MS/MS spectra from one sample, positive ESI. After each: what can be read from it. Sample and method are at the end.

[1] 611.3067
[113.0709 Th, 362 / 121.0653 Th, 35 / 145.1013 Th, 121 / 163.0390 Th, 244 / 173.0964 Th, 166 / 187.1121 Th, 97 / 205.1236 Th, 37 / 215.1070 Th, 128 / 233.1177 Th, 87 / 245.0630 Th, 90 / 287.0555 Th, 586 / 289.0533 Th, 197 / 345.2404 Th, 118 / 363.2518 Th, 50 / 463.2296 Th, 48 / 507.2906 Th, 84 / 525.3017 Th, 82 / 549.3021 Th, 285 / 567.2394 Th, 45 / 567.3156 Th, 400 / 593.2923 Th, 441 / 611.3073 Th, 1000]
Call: C29H48NaO12+; most likely C29H48O12 as [M+Na]+. No structure assigned. A better scan would help confirm this. RT = 3.3 min.
Annotated peaks: 121.0653 C8H9O+; 145.1013 C11H13+; 163.0390 C9H7O3+; 173.0964 C12H13O+; 187.1121 C13H15O+; 215.1070 C14H15O2+; 233.1177 C14H17O3+; 245.0630 C8H14NaO7+; 287.0555 C15H11O6+; 289.0533 C9H14NaO9+; 345.2404 C20H34NaO3+; 363.2518 C20H36NaO4+; 463.2296 C23H36NaO8+; 549.3021 C28H46NaO9+ (loss of CH2O3); 567.3156 C28H48NaO10+ (loss of CO2); 593.2923 C29H46NaO11+ (loss of H2O); 611.3073 precursor

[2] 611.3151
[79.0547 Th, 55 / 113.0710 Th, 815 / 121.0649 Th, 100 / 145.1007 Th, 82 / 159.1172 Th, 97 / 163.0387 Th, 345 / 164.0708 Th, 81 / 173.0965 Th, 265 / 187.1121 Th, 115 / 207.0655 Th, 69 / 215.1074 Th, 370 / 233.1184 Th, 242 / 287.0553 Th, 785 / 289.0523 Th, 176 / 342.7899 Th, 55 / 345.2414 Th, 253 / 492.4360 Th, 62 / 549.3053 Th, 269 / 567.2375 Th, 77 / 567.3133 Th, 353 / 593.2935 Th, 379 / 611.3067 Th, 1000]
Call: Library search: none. Formula: undetermined. Fragments with one fitting formula: 159.1172 C12H15+, 145.1007 C11H13+, 121.0649 C8H9O+, 113.0710 C5H9N2O+, 79.0547 C6H7+. RT = 3.3 min

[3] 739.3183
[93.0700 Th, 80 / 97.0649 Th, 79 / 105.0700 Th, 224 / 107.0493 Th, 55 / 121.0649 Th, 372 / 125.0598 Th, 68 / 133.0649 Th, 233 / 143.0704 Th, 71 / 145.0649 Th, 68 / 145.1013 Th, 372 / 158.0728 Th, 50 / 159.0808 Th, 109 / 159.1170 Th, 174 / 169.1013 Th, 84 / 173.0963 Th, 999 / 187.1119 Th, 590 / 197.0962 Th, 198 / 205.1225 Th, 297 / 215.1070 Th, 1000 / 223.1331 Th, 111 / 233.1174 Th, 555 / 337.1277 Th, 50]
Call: Ion formula probably C36H51O16+. This ion alone may not settle the call. RT = 3.4 min.
Annotated peaks: 93.0700 C7H9+; 97.0649 C6H9O+; 105.0700 C8H9+; 107.0493 C7H7O+; 121.0649 C8H9O+; 125.0598 C7H9O2+; 133.0649 C9H9O+; 143.0704 C7H11O3+; 145.0649 C10H9O+; 145.1013 C11H13+; 159.0808 C11H11O+; 159.1170 C12H15+; 169.1013 C13H13+; 173.0963 C12H13O+; 187.1119 C13H15O+; 197.0962 C14H13O+; 205.1225 C13H17O2+; 215.1070 C14H15O2+; 223.1331 C13H19O3+; 233.1174 C14H17O3+; 337.1277 C17H21O7+

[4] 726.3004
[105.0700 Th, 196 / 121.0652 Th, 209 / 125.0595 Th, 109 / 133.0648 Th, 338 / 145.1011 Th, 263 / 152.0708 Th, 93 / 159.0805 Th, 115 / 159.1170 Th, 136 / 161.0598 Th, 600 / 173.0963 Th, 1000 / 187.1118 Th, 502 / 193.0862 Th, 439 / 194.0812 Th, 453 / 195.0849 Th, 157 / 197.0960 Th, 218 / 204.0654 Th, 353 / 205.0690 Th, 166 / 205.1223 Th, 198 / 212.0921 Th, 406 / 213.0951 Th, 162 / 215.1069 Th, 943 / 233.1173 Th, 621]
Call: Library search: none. Formula: undetermined. Fragments with one fitting formula: 159.1170 C12H15+, 152.0708 C8H10NO2+, 145.1011 C11H13+, 125.0595 C7H9O2+, 121.0652 C8H9O+, 105.0700 C8H9+. RT = 3.4 min

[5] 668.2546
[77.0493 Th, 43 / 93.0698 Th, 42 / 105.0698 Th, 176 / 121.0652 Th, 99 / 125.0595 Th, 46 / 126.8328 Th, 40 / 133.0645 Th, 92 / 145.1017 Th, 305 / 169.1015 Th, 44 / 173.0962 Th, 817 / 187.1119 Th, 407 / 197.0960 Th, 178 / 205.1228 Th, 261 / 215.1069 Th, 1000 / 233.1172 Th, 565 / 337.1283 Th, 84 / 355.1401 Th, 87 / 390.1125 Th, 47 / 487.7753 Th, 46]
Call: C31H42NO15+; most likely C31H38O15 as [M+NH4]+. No structure assigned. RT = 3.4 min.
Annotated peaks: 93.0698 C7H9+; 105.0698 C8H9+; 121.0652 C8H9O+; 125.0595 C7H9O2+; 133.0645 C9H9O+; 145.1017 C11H13+; 169.1015 C13H13+; 173.0962 C12H13O+; 187.1119 C13H15O+; 197.0960 C14H13O+; 205.1228 C13H17O2+; 215.1069 C14H15O2+; 233.1172 C14H17O3+; 337.1283 C17H21O7+; 355.1401 C17H23O8+

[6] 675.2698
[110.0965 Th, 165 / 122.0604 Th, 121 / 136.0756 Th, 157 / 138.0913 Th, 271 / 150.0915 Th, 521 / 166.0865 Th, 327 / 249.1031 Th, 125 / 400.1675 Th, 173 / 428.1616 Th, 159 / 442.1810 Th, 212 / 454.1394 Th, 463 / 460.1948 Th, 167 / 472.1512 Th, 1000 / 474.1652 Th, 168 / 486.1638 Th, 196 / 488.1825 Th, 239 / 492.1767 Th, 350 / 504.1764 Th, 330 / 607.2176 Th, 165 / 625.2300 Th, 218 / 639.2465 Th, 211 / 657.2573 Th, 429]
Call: C35H39N4O10+; most likely C35H38N4O10 as [M+H]+. No structure assigned. RT = 3.4 min.
Annotated peaks: 110.0965 C7H12N+; 122.0604 C7H8NO+; 136.0756 C8H10NO+; 138.0913 C8H12NO+; 150.0915 C9H12NO+; 166.0865 C9H12NO2+; 249.1031 C16H13N2O+; 428.1616 C25H22N3O4+; 442.1810 C19H28N3O9+; 454.1394 C26H20N3O5+; 460.1948 C19H30N3O10+; 472.1512 C26H22N3O6+; 474.1652 C26H24N3O6+; 486.1638 C24H26N2O9+•; 488.1825 C27H26N3O6+; 492.1767 C26H26N3O7+; 504.1764 C27H26N3O7+; 607.2176 C34H31N4O7+ (loss of CH8O3); 625.2300 C34H33N4O8+ (loss of CH6O2); 639.2465 C35H35N4O8+ (loss of 2 H2O); 657.2573 C35H37N4O9+ (loss of H2O)

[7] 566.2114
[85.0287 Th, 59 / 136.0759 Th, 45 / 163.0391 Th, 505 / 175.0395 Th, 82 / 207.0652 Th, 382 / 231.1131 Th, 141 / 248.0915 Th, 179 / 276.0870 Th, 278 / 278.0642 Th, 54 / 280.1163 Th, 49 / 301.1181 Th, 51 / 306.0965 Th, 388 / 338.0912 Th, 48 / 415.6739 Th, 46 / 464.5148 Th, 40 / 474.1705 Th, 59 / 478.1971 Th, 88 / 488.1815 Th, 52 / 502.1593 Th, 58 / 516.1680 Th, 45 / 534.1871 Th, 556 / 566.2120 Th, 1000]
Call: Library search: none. Candidate ion formulas, none certain: C27H33N3NaO9+, score 0.14. Fragments with one fitting formula: 136.0759 C8H10NO+, 85.0287 C4H5O2+. RT = 3.4 min

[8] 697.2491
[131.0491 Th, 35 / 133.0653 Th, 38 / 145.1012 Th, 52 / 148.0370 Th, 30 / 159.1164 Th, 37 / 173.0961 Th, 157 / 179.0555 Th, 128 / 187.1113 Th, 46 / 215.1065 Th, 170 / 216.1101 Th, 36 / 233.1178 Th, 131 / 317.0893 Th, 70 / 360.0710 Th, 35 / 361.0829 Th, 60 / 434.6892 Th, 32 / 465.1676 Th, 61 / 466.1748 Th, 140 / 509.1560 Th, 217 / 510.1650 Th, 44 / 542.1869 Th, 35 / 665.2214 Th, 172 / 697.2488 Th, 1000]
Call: C35H38N4NaO10+; most likely C35H38N4O10 as [M+Na]+. No structure assigned. This ion alone may not settle the call. RT = 3.4 min.
Annotated peaks: 131.0491 C9H7O+; 133.0653 C9H9O+; 145.1012 C11H13+; 148.0370 C6H7NNaO2+; 159.1164 C12H15+; 173.0961 C12H13O+; 179.0555 C6H11O6+; 187.1113 C13H15O+; 215.1065 C14H15O2+; 233.1178 C14H17O3+; 360.0710 C17H14NO8+; 542.1869 C25H31N2NaO10+•; 665.2214 C34H34N4NaO9+ (loss of CH4O); 697.2488 precursor

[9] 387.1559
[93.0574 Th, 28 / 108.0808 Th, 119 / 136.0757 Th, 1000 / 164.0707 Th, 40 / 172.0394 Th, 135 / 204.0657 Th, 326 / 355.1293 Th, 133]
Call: C20H23N2O6+; most likely C20H22N2O6 as [M+H]+. No structure assigned. This ion alone may not settle the call. RT = 3.4 min.
Annotated peaks: 108.0808 C7H10N+; 136.0757 C8H10NO+; 164.0707 C9H10NO2+; 172.0394 C10H6NO2+; 204.0657 C11H10NO3+; 355.1293 C19H19N2O5+ (loss of CH4O)

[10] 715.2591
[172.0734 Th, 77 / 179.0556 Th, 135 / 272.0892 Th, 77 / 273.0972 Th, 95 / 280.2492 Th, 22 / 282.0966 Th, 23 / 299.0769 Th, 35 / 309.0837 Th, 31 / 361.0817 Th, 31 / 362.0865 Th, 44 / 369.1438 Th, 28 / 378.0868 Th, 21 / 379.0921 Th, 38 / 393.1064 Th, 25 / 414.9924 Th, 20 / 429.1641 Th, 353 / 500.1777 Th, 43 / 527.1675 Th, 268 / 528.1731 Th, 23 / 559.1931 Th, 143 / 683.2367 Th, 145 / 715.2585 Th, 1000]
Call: Ion formula probably C35H40N4NaO11+. RT = 3.4 min.
Annotated peaks: 172.0734 C9H11NNaO+; 272.0892 C13H15NNaO4+; 273.0972 C12H17O7+; 282.0966 C13H16NO6+; 361.0817 C20H13N2O5+; 362.0865 C17H16NO8+; 379.0921 C20H15N2O6+; 393.1064 C19H18N2NaO6+; 429.1641 C20H26N2NaO7+; 715.2585 precursor

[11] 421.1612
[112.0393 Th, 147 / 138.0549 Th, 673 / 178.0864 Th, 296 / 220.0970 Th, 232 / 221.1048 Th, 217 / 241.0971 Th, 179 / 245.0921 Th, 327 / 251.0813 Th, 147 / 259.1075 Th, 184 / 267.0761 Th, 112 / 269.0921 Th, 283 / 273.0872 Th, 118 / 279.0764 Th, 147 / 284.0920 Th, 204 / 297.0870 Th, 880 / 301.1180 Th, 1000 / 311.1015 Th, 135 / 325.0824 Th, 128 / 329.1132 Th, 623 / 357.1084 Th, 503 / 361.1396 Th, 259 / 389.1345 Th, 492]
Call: Reads as metal adduct ion. RT = 3.4 min

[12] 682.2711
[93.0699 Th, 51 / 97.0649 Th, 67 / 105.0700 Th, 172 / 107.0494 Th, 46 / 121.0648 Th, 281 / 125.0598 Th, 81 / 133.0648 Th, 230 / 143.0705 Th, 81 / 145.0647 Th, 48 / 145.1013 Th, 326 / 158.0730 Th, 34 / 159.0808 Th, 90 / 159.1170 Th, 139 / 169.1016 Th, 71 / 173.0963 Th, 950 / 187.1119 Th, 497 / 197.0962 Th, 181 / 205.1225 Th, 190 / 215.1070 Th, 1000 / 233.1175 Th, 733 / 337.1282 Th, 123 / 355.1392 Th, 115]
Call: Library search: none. Candidate ion formulas, none certain: C32H44NO15+, score 0.80. If right, neutral C32H40O15, [M+NH4]+. Assuming C32H44NO15+: peaks explained: 355.1392 C17H23O8+, 337.1282 C17H21O7+, 233.1175 C14H17O3+, 215.1070 C14H15O2+, 205.1225 C13H17O2+, 197.0962 C14H13O+, 187.1119 C13H15O+, 173.0963 C12H13O+, 169.1016 C13H13+, 159.1170 C12H15+, 159.0808 C11H11O+, 145.1013 C11H13+, 145.0647 C10H9O+, 143.0705 C7H11O3+, 133.0648 C9H9O+, 125.0598 C7H9O2+, 121.0648 C8H9O+, 107.0494 C7H7O+, 105.0700 C8H9+, 97.0649 C6H9O+, 93.0699 C7H9+. RT = 3.4 min

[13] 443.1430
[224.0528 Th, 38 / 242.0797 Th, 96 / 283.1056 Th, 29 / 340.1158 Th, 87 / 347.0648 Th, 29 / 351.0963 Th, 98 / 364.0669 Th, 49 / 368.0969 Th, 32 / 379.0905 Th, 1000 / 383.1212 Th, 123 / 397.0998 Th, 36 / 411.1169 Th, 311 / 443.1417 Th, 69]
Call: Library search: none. Candidate ion formulas, none certain: C20H24N2NaO8+, score 0.52. If right, neutral C20H24N2O8, [M+Na]+. Assuming C20H24N2NaO8+: fragment formulas: 411.1169 C19H20N2NaO7+, 383.1212 C18H20N2NaO6+, 351.0963 C17H16N2NaO5+, 340.1158 C17H19NNaO5+, 242.0797 C12H13NNaO3+. Neutral losses: CH4O to 411.1169, C2H4O2 to 383.1212. RT = 3.4 min

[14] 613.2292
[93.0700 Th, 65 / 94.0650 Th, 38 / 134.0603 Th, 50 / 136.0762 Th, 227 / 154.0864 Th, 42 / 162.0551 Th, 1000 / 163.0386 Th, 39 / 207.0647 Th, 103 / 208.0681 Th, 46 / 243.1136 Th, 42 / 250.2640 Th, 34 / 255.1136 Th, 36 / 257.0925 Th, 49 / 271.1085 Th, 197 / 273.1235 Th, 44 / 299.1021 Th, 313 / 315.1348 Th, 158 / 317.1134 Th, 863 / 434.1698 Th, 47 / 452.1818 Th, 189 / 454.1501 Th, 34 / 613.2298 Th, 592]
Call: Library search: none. Formula: undetermined. Fragments with one fitting formula: 136.0762 C8H10NO+, 93.0700 C7H9+. RT = 3.4 min

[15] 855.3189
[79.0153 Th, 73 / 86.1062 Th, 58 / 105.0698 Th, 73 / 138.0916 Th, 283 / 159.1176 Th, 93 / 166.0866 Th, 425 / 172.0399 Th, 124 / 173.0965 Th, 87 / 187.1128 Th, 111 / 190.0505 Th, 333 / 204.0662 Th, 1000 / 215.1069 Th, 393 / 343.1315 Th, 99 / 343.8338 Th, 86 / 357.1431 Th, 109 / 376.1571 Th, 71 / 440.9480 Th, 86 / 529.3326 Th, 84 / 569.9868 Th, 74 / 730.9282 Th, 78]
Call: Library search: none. Formula: undetermined. Fragments with one fitting formula: 166.0866 C9H12NO2+, 138.0916 C8H12NO+, 105.0698 C8H9+. RT = 3.5 min

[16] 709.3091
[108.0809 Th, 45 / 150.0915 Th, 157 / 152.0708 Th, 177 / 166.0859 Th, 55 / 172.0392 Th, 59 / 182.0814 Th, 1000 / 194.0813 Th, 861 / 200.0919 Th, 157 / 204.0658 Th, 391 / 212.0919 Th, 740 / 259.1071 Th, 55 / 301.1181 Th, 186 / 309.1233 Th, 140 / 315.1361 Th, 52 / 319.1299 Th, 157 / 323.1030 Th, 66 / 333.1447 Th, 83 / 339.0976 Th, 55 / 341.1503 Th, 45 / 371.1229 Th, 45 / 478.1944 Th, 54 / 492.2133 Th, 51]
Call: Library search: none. Candidate ion formulas, none certain: C36H45N4O11+, score 0.11. Fragments with one fitting formula: 152.0708 C8H10NO2+, 150.0915 C9H12NO+. RT = 3.5 min

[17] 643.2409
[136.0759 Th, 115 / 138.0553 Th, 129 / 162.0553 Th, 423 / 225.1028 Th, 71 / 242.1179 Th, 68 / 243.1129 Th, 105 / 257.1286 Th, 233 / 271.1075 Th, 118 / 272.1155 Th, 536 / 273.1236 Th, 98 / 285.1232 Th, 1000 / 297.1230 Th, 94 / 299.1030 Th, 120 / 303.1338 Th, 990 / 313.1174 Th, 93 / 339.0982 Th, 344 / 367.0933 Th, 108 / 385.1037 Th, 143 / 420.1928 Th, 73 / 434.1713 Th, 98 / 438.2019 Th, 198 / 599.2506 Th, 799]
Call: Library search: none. Candidate ion formulas, none certain: C34H35N4O9+, score 0.38. Neutral losses: CO2 to 599.2506. Fragments with one fitting formula: 138.0553 C7H8NO2+, 136.0759 C8H10NO+. RT = 3.5 min

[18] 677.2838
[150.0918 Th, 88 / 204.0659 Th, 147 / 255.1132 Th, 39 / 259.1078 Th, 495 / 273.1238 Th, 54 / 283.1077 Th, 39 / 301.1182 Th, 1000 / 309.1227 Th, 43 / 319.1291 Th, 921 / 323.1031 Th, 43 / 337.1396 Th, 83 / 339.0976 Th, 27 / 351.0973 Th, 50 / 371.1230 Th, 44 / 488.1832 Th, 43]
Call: Ion formula probably C35H41N4O10+. A better scan would help confirm this. RT = 3.5 min.
Annotated peaks: 150.0918 C9H12NO+; 204.0659 C11H10NO3+; 259.1078 C14H15N2O3+; 273.1238 C15H17N2O3+; 301.1182 C16H17N2O4+; 309.1227 C18H17N2O3+; 319.1291 C16H19N2O5+; 323.1031 C18H15N2O4+; 337.1396 C16H21N2O6+; 351.0973 C19H15N2O5+; 371.1230 C19H19N2O6+; 488.1832 C27H26N3O6+

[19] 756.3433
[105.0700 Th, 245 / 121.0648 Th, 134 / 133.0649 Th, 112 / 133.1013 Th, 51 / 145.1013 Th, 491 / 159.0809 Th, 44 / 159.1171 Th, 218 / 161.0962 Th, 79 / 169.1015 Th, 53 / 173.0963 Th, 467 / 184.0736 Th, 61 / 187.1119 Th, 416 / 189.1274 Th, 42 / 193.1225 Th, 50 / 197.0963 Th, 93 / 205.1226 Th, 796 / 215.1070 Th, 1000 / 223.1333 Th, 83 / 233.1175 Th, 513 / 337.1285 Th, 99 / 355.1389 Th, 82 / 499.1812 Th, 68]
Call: Ion formula probably C36H54NO16+. RT = 3.5 min.
Annotated peaks: 105.0700 C8H9+; 121.0648 C8H9O+; 133.0649 C9H9O+; 133.1013 C10H13+; 145.1013 C11H13+; 159.0809 C11H11O+; 159.1171 C12H15+; 161.0962 C11H13O+; 169.1015 C13H13+; 173.0963 C12H13O+; 187.1119 C13H15O+; 189.1274 C13H17O+; 193.1225 C12H17O2+; 197.0963 C14H13O+; 205.1226 C13H17O2+; 215.1070 C14H15O2+; 223.1333 C13H19O3+; 233.1175 C14H17O3+; 337.1285 C17H21O7+; 355.1389 C17H23O8+; 499.1812 C23H31O12+

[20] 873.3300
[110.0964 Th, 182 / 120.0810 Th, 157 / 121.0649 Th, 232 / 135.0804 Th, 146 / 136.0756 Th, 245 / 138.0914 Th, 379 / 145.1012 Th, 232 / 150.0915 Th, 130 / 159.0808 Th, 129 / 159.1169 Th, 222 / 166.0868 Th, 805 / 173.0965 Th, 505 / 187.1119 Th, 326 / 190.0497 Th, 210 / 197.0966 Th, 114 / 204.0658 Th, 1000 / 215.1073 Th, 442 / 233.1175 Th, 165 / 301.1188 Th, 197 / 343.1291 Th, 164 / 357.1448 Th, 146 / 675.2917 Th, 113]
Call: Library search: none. Formula: undetermined. Fragments with one fitting formula: 166.0868 C9H12NO2+, 159.1169 C12H15+, 150.0915 C9H12NO+, 145.1012 C11H13+, 138.0914 C8H12NO+, 136.0756 C8H10NO+, 135.0804 C9H11O+, 121.0649 C8H9O+, 120.0810 C8H10N+, 110.0964 C7H12N+. RT = 3.5 min

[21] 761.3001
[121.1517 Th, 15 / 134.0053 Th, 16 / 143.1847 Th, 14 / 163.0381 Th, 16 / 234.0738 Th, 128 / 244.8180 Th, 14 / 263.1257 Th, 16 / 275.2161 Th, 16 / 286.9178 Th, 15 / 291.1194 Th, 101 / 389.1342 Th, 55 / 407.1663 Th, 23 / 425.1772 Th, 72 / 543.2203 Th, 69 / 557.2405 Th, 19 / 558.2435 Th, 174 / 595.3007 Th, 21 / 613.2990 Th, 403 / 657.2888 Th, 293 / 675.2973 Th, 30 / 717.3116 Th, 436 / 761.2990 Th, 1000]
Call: C36H50NaO16+; most likely C36H50O16 as [M+Na]+. No structure assigned. RT = 3.5 min.
Annotated peaks: 389.1342 C31H17+; 425.1772 C19H30NaO9+; 543.2203 C27H36NaO10+; 558.2435 C28H39NaO10+•; 675.2973 C33H48NaO13+ (loss of C3H2O3); 717.3116 C35H50NaO14+ (loss of CO2); 761.2990 precursor

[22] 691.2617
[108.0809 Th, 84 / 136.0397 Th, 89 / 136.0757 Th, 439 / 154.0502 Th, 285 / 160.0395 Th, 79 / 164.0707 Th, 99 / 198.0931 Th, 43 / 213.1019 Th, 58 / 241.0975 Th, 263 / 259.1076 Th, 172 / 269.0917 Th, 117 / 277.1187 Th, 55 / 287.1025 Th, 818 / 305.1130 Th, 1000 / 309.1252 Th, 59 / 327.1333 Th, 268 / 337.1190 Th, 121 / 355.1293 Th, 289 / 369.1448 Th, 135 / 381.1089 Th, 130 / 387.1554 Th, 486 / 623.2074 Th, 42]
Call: Ion formula probably C35H39N4O11+. RT = 3.5 min.
Annotated peaks: 108.0809 C7H10N+; 136.0397 C7H6NO2+; 136.0757 C8H10NO+; 154.0502 C7H8NO3+; 160.0395 C9H6NO2+; 164.0707 C9H10NO2+; 213.1019 C13H13N2O+; 241.0975 C14H13N2O2+; 259.1076 C14H15N2O3+; 269.0917 C15H13N2O3+; 277.1187 C14H17N2O4+; 287.1025 C15H15N2O4+; 305.1130 C15H17N2O5+; 327.1333 C18H19N2O4+; 337.1190 C19H17N2O4+; 355.1293 C19H19N2O5+; 369.1448 C20H21N2O5+; 381.1089 C20H17N2O6+; 387.1554 C20H23N2O6+

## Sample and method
Sample origin: Cucumis melo (melon)
Acquired on: Q Exactive
Sample: time: 5 days; material: leaves; treatment: Bacillus subtilis triple mutant alone
Title: bacterized leaves
Keywords: Leaves changes after bacterization
Repository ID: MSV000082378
